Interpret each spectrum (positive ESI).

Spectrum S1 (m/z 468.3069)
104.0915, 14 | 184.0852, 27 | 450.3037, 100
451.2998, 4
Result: Ion formula C22H47NO7P+; adduct and structure open. A better scan would help confirm this. Some main peaks are unassigned, so the spectrum may be mixed. Eluted at 6.4 min.

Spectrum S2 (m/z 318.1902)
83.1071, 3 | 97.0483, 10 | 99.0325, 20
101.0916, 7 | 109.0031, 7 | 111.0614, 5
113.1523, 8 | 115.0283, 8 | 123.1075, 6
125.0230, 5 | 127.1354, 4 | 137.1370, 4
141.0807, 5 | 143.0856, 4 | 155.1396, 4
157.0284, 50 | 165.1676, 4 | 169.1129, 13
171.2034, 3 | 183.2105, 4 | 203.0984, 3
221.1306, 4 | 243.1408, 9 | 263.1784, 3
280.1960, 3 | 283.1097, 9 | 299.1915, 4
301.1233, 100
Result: Ion formula C15H28NO6+; adduct and structure open. A better scan would help confirm this. Eluted at 6.6 min.

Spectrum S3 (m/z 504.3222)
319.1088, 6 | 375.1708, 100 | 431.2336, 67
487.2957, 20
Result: Tentative composition C29H47NO4P+. (p = 0.59). Eluted at 6.0 min.
Possible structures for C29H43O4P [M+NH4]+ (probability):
CC(C)(C)c1cc2c(c(C(C)(C)C)c1)OP(=O)(O)Oc1c(cc(C(C)(C)C)cc1C(C)(C)C)C2 (0.47)
not listed (0.53)
Peak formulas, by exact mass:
319.1088 C17H20O4P+
375.1708 C21H28O4P+
431.2336 C25H36O4P+
487.2957 C29H44O4P+

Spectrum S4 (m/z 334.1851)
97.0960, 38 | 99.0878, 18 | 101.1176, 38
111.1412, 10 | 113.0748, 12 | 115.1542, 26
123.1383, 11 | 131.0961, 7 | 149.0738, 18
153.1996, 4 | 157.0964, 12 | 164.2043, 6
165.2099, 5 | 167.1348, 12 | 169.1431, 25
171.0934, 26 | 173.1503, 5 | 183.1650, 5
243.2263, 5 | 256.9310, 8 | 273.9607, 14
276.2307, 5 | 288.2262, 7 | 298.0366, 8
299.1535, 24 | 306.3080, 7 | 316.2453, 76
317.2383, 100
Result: Ion formula C15H28NO7+; adduct and structure open. A better scan would help confirm this. Some main peaks are unassigned, so the spectrum may be mixed. Eluted at 6.4 min.

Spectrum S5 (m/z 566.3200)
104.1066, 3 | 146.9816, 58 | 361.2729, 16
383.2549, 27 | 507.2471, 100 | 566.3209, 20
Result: Likely the lipid LPC 20:4 (C28H50NO7P, [M+Na]+). (p = 0.89). Eluted at 6.6 min.
Peak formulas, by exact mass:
146.9816 C2H5NaO4P+
361.2729 C23H37O3+
507.2471 C25H41NaO7P+
566.3209 C28H50NNaO7P+ precursor

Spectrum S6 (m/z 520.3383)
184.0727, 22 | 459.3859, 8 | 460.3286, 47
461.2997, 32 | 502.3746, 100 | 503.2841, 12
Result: Tentative composition C26H51NO7P+. Eluted at 7.3 min.

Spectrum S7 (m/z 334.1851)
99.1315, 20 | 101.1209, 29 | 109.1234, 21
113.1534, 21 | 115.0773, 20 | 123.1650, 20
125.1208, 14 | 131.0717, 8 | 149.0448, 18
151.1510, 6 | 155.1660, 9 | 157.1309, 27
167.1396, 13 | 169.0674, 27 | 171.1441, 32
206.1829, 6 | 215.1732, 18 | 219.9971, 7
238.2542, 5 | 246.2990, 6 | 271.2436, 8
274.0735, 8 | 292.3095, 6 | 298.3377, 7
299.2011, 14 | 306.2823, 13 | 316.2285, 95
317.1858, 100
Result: Tentative composition C15H28NO7+. A better scan would help confirm this. Eluted at 7.2 min.

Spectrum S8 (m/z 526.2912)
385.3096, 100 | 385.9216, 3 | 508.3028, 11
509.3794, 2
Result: Ion formula C30H36N7O2+; adduct and structure open. A better scan would help confirm this. Some main peaks are unassigned, so the spectrum may be mixed. Eluted at 6.6 min.

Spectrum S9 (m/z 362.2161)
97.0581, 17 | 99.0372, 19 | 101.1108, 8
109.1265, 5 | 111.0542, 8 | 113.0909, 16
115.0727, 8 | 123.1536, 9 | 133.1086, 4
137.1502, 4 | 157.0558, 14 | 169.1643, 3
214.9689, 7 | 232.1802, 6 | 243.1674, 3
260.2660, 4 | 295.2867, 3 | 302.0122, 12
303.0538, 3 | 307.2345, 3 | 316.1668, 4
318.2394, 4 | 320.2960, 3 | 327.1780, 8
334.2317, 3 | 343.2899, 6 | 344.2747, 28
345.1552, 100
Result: Ion formula C17H32NO7+; adduct and structure open. A better scan would help confirm this. Some main peaks are unassigned, so the spectrum may be mixed. Eluted at 6.3 min.

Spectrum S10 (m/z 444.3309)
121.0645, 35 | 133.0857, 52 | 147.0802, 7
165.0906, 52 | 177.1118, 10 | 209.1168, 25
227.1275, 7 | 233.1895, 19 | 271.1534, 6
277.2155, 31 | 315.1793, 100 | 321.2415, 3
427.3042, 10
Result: [M+NH4]+ of C24H42O6, probably CC(C)(C)CC(C)(C)c1ccc(OCCOCCOCCOCCOCCO)cc1. Class: Benzene and substituted derivatives. (p = 0.71). Eluted at 6.2 min.
Possible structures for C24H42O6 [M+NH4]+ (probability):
CC(C)(C)CC(C)(C)c1ccc(OCCOCCOCCOCCOCCO)cc1 (0.71)
CCCCCC(C)(C)c1ccc(OCCOCCOCCOCCOCCO)cc1 (0.04)
not listed (0.25)
Peak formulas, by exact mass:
121.0645 C8H9O+
147.0802 C10H11O+
165.0906 C10H13O2+
209.1168 C12H17O3+
227.1275 C12H19O4+
233.1895 C16H25O+ (piece *CCOc1ccc(C(C)(C)CC(C)(C)C)cc1)
271.1534 C14H23O5+
315.1793 C16H27O6+ (piece *c1ccc(OCCOCCOCCOCCOCCO)cc1)
427.3042 C24H43O6+

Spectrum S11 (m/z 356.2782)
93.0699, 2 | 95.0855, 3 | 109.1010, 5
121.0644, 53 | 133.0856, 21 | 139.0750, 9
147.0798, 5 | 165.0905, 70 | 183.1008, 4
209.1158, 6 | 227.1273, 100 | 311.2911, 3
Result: [M+NH4]+ of C20H34O4; best candidate, uncertain: CC(C)(C)CC(C)(C)c1ccc(OCCOCCOCCO)cc1. Class: Benzene and substituted derivatives. (p = 0.65). Eluted at 6.4 min.
Possible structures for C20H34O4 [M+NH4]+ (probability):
CC(C)(C)CC(C)(C)c1ccc(OCCOCCOCCO)cc1 (0.65)
CCCCCC(C)(C)c1ccc(OCCOCCOCCO)cc1 (0.06)
not listed (0.29)
Peak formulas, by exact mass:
109.1010 C8H13+
121.0644 C8H9O+
139.0750 C8H11O2+
147.0798 C10H11O+
165.0905 C10H13O2+
227.1273 C12H19O4+

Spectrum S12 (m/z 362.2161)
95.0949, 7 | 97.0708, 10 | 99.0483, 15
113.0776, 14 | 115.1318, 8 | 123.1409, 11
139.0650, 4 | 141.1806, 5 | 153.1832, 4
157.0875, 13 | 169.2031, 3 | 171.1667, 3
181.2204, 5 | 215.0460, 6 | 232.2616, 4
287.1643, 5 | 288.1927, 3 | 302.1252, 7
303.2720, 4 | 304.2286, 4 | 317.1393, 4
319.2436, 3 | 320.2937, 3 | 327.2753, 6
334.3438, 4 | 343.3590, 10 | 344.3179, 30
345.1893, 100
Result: Likely formula C17H28O7 ([M+NH4]+, ion C17H32NO7+). A better scan would help confirm this. (p = 0.75). Eluted at 7.1 min.
Peak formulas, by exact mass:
157.0875 C11H11N+•
345.1893 C17H29O7+

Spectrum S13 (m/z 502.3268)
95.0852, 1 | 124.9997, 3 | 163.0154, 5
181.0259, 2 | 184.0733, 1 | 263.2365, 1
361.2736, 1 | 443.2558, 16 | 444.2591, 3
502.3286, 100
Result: Tentative composition C26H49NO6P+. (p = 0.88). Eluted at 6.9 min.
Peak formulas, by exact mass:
124.9997 C2H6O4P+
163.0154 C5H8O4P+
181.0259 C5H10O5P+
184.0733 C5H15NO4P+
361.2736 C23H37O3+
443.2558 C23H40O6P+
502.3286 C26H49NO6P+ precursor

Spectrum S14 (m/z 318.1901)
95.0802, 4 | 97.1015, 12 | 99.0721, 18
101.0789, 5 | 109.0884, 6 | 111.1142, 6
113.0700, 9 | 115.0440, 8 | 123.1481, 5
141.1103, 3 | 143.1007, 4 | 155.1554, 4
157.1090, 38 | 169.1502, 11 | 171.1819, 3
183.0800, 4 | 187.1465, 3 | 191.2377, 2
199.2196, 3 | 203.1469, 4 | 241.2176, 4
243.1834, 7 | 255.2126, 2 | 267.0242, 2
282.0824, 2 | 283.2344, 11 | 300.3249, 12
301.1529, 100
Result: Ion formula C15H28NO6+; adduct and structure open. A better scan would help confirm this. Eluted at 7.2 min.

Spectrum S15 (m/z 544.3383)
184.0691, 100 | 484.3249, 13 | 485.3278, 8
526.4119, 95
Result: Tentative composition C28H51NO7P+. Eluted at 6.7 min.

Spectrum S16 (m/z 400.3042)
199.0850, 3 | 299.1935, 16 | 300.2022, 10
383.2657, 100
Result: Ion formula C22H42NO5+; adduct and structure open. A better scan would help confirm this. Eluted at 6.3 min.

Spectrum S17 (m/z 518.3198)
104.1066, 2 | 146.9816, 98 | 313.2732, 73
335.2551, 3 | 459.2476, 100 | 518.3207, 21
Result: A weak lead: LPC 16:0, C24H50NO7P, [M+Na]+. (p = 0.64). Eluted at 7.3 min.
Peak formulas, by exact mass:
146.9816 C2H5NaO4P+
313.2732 C19H37O3+
459.2476 C21H41NaO7P+
518.3207 C24H50NNaO7P+ precursor

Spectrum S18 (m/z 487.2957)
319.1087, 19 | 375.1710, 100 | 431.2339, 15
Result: [M+H]+ of C29H43O4P; best candidate, uncertain: CC(C)(C)c1cc2c(c(C(C)(C)C)c1)OP(=O)(O)Oc1c(cc(C(C)(C)C)cc1C(C)(C)C)C2. Class: Organic phosphoric acids and derivatives. (p = 0.54). Eluted at 6.0 min.
Possible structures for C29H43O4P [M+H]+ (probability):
CC(C)(C)c1cc2c(c(C(C)(C)C)c1)OP(=O)(O)Oc1c(cc(C(C)(C)C)cc1C(C)(C)C)C2 (0.54)
CC(C)(C)c1ccc2c(C(C)(C)C)c1Cc1c(C(C)(C)C)ccc(c1C(C)(C)C)OP(=O)(O)O2 (0.04)
COP1(=O)Oc2c(cc(C(C)(C)C)cc2C(C)(C)C)-c2cc(C(C)(C)C)cc(C(C)(C)C)c2O1 (0.04)
CC(C)(C)c1cc2c(c(C(C)(C)C)c1)Cc1c(cc(C(C)(C)C)cc1C(C)(C)C)OP(=O)(O)O2 (0.04)
not listed (0.34)
Peak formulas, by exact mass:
319.1087 C17H20O4P+
375.1710 C21H28O4P+
431.2339 C25H36O4P+

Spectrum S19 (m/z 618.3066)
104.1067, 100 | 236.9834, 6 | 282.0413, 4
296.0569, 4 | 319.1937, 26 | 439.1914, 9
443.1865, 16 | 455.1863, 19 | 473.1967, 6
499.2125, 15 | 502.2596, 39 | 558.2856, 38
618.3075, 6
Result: Neutral losses: C2H4O2 to 558.2856. Small ions: 104.1067 C5H14NO+. Often a marker: 104.1067 (choline); isomers are possible. No formula scored well. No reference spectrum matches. Eluted at 6.9 min.

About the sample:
Instrument: LTQ Velos ETD
Sample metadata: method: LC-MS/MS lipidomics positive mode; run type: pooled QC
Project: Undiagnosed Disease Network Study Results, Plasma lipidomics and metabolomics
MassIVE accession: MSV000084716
